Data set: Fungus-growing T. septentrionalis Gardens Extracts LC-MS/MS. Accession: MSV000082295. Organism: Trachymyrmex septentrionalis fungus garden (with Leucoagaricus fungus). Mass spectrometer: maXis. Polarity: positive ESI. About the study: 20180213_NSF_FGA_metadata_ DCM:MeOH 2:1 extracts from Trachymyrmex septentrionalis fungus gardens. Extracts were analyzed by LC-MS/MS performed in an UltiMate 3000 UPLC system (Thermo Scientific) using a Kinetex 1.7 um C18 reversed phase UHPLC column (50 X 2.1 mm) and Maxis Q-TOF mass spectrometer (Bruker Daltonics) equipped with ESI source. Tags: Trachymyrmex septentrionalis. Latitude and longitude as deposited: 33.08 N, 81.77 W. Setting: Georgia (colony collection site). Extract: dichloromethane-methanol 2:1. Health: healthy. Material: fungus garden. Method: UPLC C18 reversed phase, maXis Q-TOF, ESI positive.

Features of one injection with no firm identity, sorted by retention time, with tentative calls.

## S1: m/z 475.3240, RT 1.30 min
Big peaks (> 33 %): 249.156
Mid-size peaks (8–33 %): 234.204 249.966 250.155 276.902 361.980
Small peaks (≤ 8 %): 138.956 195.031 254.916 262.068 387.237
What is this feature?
Best ion formula, uncertain: C24H44N4NaO4+. Another ion of the same compound would help confirm this.
Assigned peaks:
  387.237 C19H32N4NaO3+ loss of C5H12O

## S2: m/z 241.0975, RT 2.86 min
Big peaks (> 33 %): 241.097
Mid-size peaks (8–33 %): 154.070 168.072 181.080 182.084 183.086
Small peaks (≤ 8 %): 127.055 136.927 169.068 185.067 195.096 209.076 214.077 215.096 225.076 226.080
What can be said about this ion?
Ion C14H13N2O2+, likely [M+H]+ of C14H12N2O2; structure open.

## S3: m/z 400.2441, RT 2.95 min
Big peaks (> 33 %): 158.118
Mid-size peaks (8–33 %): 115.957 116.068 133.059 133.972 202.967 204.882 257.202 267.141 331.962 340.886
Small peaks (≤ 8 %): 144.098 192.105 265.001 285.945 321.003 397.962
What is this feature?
Ion C19H34N3O6+, likely [M+H]+ of C19H33N3O6; structure open.
Assigned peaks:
  257.202 C17H25N2+
  158.118 C8H16NO2+
  133.972 C2NO6+
